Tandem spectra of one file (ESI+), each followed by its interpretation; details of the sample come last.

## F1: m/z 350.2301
  81.0705 → 0.10 C6H9+
  95.0860 → 0.07 C7H11+
  107.0858 → 0.03 C8H11+
  112.1125 → 0.04 C7H14N+
  121.1013 → 0.04
  126.1279 → 0.03 C8H16N+
  133.1011 → 0.05
  143.1543 → 0.04
  145.1014 → 0.03
  279.2793 → 0.05
  287.1641 → 0.04
  288.2293 → 0.03
  315.1588 → 0.07
  315.1952 → 0.06
  332.7376 → 0.09
  333.1689 → 0.08
  333.2060 → 0.05
  350.2304 → 1.00 precursor
Interpretation: Tentatively CC(C)CC1NC(=O)CCCCCCCC(C)OC(=O)CC1O or a related isomer (C18H33NO4, [M+Na]+). This ion alone may not settle the call. Estimated probability 0.69. Observed at 535 s.

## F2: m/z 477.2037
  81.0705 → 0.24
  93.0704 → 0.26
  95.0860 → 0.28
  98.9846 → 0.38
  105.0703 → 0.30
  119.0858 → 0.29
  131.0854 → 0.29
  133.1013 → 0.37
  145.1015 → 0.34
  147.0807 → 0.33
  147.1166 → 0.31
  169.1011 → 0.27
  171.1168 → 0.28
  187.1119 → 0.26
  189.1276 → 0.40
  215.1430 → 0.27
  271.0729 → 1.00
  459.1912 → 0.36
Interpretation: By mass alone: 119.0858 C9H11+, 105.0703 C8H9+, 95.0860 C7H11+, 93.0704 C7H9+, 81.0705 C6H9+. No confident formula. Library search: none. Observed at 536 s.

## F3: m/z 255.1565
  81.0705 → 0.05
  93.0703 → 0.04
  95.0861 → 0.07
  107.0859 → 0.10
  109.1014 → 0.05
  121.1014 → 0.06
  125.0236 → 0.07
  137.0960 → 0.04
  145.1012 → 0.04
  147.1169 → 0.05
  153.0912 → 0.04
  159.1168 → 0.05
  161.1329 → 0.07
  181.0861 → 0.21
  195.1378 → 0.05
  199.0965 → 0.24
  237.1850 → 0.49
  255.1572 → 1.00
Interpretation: No confident formula. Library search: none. Observed at 537 s.

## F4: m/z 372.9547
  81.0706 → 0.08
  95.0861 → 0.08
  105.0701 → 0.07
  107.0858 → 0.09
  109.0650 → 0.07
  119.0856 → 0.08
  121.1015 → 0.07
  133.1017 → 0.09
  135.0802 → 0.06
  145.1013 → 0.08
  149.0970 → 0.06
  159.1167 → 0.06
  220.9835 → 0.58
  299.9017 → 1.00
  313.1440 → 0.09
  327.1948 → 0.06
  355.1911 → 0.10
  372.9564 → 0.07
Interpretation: C13H15Br2N2O+; most likely C13H14Br2N2O as [M+H]+. No structure assigned. Observed at 538 s.

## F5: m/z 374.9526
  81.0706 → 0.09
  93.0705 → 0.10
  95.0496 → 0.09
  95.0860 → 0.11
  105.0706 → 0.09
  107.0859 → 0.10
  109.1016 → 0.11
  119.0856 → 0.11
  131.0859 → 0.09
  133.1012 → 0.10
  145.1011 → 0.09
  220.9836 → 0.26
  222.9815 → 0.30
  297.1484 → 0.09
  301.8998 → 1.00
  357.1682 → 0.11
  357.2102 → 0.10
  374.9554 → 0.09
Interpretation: By mass alone: 131.0859 C10H11+, 119.0856 C9H11+, 109.1016 C8H13+, 107.0859 C8H11+, 105.0706 C8H9+, 95.0860 C7H11+, 95.0496 C6H7O+, 93.0705 C7H9+, 81.0706 C6H9+. No confident formula. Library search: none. Observed at 538 s.

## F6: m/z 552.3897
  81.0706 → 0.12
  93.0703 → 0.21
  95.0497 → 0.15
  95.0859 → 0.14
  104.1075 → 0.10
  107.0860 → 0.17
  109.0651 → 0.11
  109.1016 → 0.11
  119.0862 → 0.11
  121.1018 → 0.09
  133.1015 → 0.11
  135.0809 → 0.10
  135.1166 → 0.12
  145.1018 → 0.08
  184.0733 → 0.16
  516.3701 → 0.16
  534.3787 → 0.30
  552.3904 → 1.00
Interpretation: Precursor loses 2 H2O to 516.3701. By mass alone: 135.0809 C9H11O+, 119.0862 C9H11+, 109.1016 C8H13+, 109.0651 C7H9O+, 107.0860 C8H11+, 104.1075 C5H14NO+, 95.0859 C7H11+, 95.0497 C6H7O+, 93.0703 C7H9+, 81.0706 C6H9+. No confident formula. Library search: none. Observed at 542 s.

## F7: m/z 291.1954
  95.0860 → 0.09 C7H11+
  107.0859 → 0.10 C8H11+
  119.0857 → 0.09 C9H11+
  133.1013 → 0.14
  149.0962 → 0.09 C10H13O+
  171.1169 → 0.11 C13H15+
  175.1118 → 0.17 C12H15O+
  203.1429 → 0.11 C14H19O+
  211.1480 → 0.08 C16H19+
  213.1635 → 0.12 C16H21+
  217.1223 → 0.08 C14H17O2+
  229.1586 → 0.17 C16H21O+
  231.1386 → 0.12 C15H19O2+
  231.1741 → 0.31 C16H23O+
  255.1742 → 0.16 C18H23O+
  259.1328 → 0.11
  273.1847 → 1.00
  291.1952 → 0.44 precursor
Interpretation: C18H27O3+; most likely C18H26O3 as [M+H]+. No structure assigned. Estimated probability 0.96. Observed at 545 s.

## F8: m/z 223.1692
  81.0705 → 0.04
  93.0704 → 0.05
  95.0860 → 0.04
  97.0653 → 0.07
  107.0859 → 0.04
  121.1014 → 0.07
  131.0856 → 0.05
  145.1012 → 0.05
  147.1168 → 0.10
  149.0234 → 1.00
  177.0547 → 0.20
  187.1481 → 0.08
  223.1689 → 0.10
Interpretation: The ion is C14H23O2+. Some main peaks are unassigned, so the spectrum may be mixed. Observed at 545 s.

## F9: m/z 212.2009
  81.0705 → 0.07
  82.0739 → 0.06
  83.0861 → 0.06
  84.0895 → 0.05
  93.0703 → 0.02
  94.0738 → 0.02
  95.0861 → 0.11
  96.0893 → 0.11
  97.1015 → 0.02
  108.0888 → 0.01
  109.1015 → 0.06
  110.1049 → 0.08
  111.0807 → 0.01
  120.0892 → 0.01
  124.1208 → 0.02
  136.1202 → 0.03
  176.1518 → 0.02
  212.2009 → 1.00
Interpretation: Ion formula probably C13H26NO+. Observed at 545 s.

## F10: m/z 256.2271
  81.0706 → 0.31 C6H9+
  83.0861 → 0.07 C6H11+
  95.0860 → 0.41 C7H11+
  105.0703 → 0.10 C8H9+
  107.0858 → 0.07 C8H11+
  109.1015 → 0.25 C8H13+
  112.1124 → 0.15 C7H14N+
  123.1169 → 0.12 C9H15+
  133.1018 → 0.08
  183.1017 → 0.10
  196.2061 → 1.00 C13H26N+
  210.0633 → 0.12
  210.1566 → 0.09
  238.0939 → 0.61
  238.1887 → 0.10
  238.2168 → 0.41 C15H28NO+
  239.1647 → 0.07
  256.2285 → 0.09 precursor
Interpretation: C15H30NO2+; most likely C15H29NO2 as [M+H]+. No structure assigned. Estimated probability 0.88. Observed at 547 s.

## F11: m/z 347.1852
  95.0860 → 0.22 C7H11+
  107.0859 → 0.24 C8H11+
  119.0859 → 0.21 C9H11+
  133.1014 → 0.21
  155.1066 → 0.19 C9H15O2+
  157.1014 → 0.23 C12H13+
  159.1168 → 0.28 C12H15+
  163.0753 → 0.20 C10H11O2+
  171.1168 → 0.25 C13H15+
  183.1172 → 0.30 C14H15+
  199.1120 → 0.24 C14H15O+
  255.1743 → 0.44 C18H23O+
  283.1689 → 0.45
  301.1797 → 0.45
  311.1643 → 0.30 C20H23O3+
  315.1593 → 0.23 C19H23O4+
  329.1750 → 0.41 C20H25O4+
  347.1855 → 1.00 precursor
Interpretation: C20H27O5+; most likely C20H26O5 as [M+H]+. No structure assigned. Estimated probability 0.86. Observed at 548 s.

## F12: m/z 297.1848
  81.0705 → 0.21 C6H9+
  93.0704 → 0.22 C7H9+
  95.0497 → 0.35 C6H7O+
  95.0860 → 0.28 C7H11+
  105.0703 → 0.22 C8H9+
  107.0859 → 0.25 C8H11+
  119.0858 → 0.51 C9H11+
  121.1015 → 0.27
  133.1013 → 0.28
  145.1013 → 0.41
  159.1169 → 0.36 C12H15+
  209.1329 → 0.21 C16H17+
  219.1743 → 0.27
  247.1694 → 0.55 C16H23O2+
  251.1797 → 0.25 C19H23+
  261.1854 → 0.32
  279.1971 → 0.81
  297.1852 → 1.00 precursor
Interpretation: The ion is C20H25O2+. Estimated probability 1.00. Observed at 548 s.

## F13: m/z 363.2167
  81.0705 → 0.14 C6H9+
  95.0861 → 0.18 C7H11+
  97.0653 → 0.15 C6H9O+
  105.0704 → 0.16 C8H9+
  107.0859 → 0.16 C8H11+
  109.0652 → 0.13 C7H9O+
  119.0857 → 0.16 C9H11+
  121.1012 → 0.12
  123.0808 → 0.13 C8H11O+
  133.1011 → 0.13
  155.1067 → 0.45 C9H15O2+
  156.1102 → 0.38
  161.0960 → 0.14 C11H13O+
  215.1072 → 0.16 C14H15O2+
  275.1280 → 0.15 C16H19O4+
  304.2031 → 0.19
  331.1909 → 0.17 C20H27O4+
  363.2169 → 1.00 precursor
Interpretation: C21H31O5+; most likely C21H30O5 as [M+H]+. No structure assigned. Estimated probability 0.76. Observed at 548 s.

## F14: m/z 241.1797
  81.0704 → 0.24 C6H9+
  93.0704 → 0.22 C7H9+
  95.0860 → 0.30 C7H11+
  97.0653 → 0.16 C6H9O+
  105.0703 → 0.19 C8H9+
  107.0859 → 0.19 C8H11+
  109.1015 → 0.16 C8H13+
  119.0858 → 0.13 C9H11+
  121.1014 → 0.36
  123.0806 → 0.12 C8H11O+
  131.0857 → 0.27 C10H11+
  135.1167 → 0.13 C10H15+
  145.1012 → 0.24
  147.1169 → 0.51 C11H15+
  163.1118 → 0.13 C11H15O+
  187.1481 → 0.66 C14H19+
  205.1588 → 0.22 C14H21O+
  223.1693 → 1.00 C14H23O2+
Interpretation: Tentatively the lipid FA 14:2;O (C14H24O3, [M+H]+). Estimated probability 0.50. Observed at 548 s.

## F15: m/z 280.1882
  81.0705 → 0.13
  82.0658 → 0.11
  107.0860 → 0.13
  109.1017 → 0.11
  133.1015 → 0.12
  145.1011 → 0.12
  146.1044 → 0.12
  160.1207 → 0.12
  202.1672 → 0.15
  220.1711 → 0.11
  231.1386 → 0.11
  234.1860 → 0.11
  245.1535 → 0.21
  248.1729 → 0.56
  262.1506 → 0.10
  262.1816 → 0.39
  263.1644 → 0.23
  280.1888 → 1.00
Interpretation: The ion is C14H27NNaO3+. This ion alone may not settle the call. Observed at 549 s.

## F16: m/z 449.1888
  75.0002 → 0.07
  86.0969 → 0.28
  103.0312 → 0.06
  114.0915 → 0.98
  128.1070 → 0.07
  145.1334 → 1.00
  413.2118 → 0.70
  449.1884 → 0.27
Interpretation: By mass alone: 128.1070 C7H14NO+, 114.0915 C6H12NO+, 86.0969 C5H12N+. No confident formula. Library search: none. Observed at 549 s.

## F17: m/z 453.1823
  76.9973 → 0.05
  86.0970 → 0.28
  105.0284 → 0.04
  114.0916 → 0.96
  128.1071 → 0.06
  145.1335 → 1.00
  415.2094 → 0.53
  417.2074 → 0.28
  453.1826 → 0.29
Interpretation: Precursor loses HCl to 417.2074. By mass alone: 128.1071 C7H14NO+, 114.0916 C6H12NO+, 86.0970 C5H12N+. No confident formula. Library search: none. Observed at 549 s.

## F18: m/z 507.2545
  79.0549 → 0.19 C6H7+
  81.0705 → 0.19 C6H9+
  91.0546 → 0.09 C7H7+
  93.0704 → 0.24 C7H9+
  95.0859 → 0.18 C7H11+
  105.0702 → 0.10 C8H9+
  107.0859 → 0.13 C8H11+
  109.1016 → 0.12 C8H13+
  119.0861 → 0.08 C9H11+
  121.1014 → 0.18
  131.0860 → 0.07 C10H11+
  133.1013 → 0.13
  139.0155 → 0.69
  147.1171 → 0.07 C11H15+
  213.0522 → 0.11 C11H10NaO3+
  307.2267 → 1.00
  427.2244 → 0.16
  507.2577 → 0.56 precursor
Interpretation: Ion formula probably C25H40NaO9+. This ion alone may not settle the call. Estimated probability 0.67. Observed at 550 s.

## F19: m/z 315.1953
  95.0862 → 0.12 C7H11+
  107.0859 → 0.14 C8H11+
  121.1015 → 0.12
  131.0855 → 0.14 C10H11+
  135.0806 → 0.31 C9H11O+
  145.1015 → 0.14
  157.1010 → 0.12 C12H13+
  161.0964 → 0.12 C11H13O+
  171.1168 → 0.21 C13H15+
  209.1324 → 0.12 C16H17+
  237.1276 → 0.15 C17H17O+
  238.1309 → 0.54
  241.1228 → 0.12 C16H17O2+
  255.1382 → 0.12 C17H19O2+
  269.1542 → 0.14 C18H21O2+
  297.1494 → 0.14
  297.1851 → 0.24 C20H25O2+
  315.1960 → 1.00 precursor
Interpretation: The ion is C20H27O3+. Estimated probability 0.99. Observed at 551 s.

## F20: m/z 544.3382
  81.0704 → 0.20 C6H9+
  84.0563 → 0.69 C3H6N3+
  93.0705 → 0.16 C7H9+
  95.0497 → 0.13 C6H7O+
  95.0860 → 0.17 C7H11+
  105.0704 → 0.14 C8H9+
  107.0858 → 0.18 C8H11+
  109.0651 → 0.18 C7H9O+
  112.1124 → 1.00 C7H14N+
  119.0858 → 0.18 C9H11+
  121.1016 → 0.15
  133.1014 → 0.15
  135.0808 → 0.15 C9H11O+
  145.1013 → 0.14
  428.3159 → 0.15
  484.3174 → 0.72 C28H42N3O4+
  526.2932 → 0.73
  544.3404 → 0.95 precursor
Interpretation: C30H46N3O6+; most likely C30H45N3O6 as [M+H]+. No structure assigned. A better scan would help confirm this. Estimated probability 0.78. Observed at 552 s.

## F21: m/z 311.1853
  111.0443 → 0.04 C6H7O2+
  153.0546 → 0.09 C8H9O3+
  181.0495 → 0.04 C9H9O4+
  191.1066 → 0.05 C12H15O2+
  209.1171 → 1.00 C12H17O3+
  237.1120 → 0.79 C13H17O4+
  255.1225 → 0.14 C13H19O5+
  293.1748 → 0.06 C17H25O4+
  311.1864 → 0.05 precursor
Interpretation: C17H27O5+; most likely C17H26O5 as [M+H]+. No structure assigned. Estimated probability 0.83. Observed at 553 s.

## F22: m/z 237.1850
  95.0861 → 0.31 C7H11+
  107.0859 → 0.36 C8H11+
  109.1016 → 0.38 C8H13+
  119.0859 → 0.22 C9H11+
  121.1014 → 0.54
  137.0962 → 0.42 C9H13O+
  151.1118 → 0.31 C10H15O+
  159.1168 → 0.35 C12H15+
  161.1326 → 0.34 C12H17+
  163.1117 → 0.25 C11H15O+
  177.1275 → 0.69 C12H17O+
  177.1635 → 0.27 C13H21+
  179.1431 → 0.32 C12H19O+
  201.1638 → 0.21 C15H21+
  205.1223 → 1.00
  209.1171 → 0.53
  219.1742 → 0.45 C15H23O+
  237.1842 → 0.74 precursor
Interpretation: The ion is C15H25O2+. Estimated probability 1.00. Observed at 554 s.

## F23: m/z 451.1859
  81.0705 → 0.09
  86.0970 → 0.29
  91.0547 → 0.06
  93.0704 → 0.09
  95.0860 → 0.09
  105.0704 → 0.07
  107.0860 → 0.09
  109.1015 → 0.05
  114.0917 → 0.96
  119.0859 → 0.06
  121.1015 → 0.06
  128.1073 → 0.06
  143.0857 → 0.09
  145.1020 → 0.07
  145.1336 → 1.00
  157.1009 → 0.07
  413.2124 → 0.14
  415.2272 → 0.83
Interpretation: By mass alone: 145.1336 C7H17N2O+, 143.0857 C11H11+, 128.1073 C7H14NO+, 119.0859 C9H11+, 114.0917 C6H12NO+, 109.1015 C8H13+, 107.0860 C8H11+, 105.0704 C8H9+, 95.0860 C7H11+, 93.0704 C7H9+, 91.0547 C7H7+, 86.0970 C5H12N+, 81.0705 C6H9+. No confident formula. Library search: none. Observed at 554 s.

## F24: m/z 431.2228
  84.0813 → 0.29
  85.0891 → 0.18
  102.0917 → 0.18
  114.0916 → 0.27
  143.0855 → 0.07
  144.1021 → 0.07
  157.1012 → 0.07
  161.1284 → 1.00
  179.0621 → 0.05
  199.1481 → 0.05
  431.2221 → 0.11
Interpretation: By mass alone: 144.1021 C7H14NO2+, 143.0855 C11H11+, 114.0916 C6H12NO+, 102.0917 C5H12NO+, 84.0813 C5H10N+. No confident formula. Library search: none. Observed at 556 s.

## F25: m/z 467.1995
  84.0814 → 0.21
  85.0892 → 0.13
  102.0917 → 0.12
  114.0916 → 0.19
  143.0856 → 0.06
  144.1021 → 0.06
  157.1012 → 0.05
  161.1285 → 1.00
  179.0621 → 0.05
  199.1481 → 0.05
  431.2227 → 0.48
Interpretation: By mass alone: 144.1021 C7H14NO2+, 143.0856 C11H11+, 114.0916 C6H12NO+, 102.0917 C5H12NO+, 84.0814 C5H10N+. No confident formula. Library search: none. Observed at 556 s.

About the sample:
Source given for the study: environmental samples
Mass spectrometer: Q Exactive
Preparation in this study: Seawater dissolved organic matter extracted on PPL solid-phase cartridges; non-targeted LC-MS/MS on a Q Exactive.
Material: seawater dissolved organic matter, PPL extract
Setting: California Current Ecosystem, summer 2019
Extract: PPL solid-phase extraction
Study: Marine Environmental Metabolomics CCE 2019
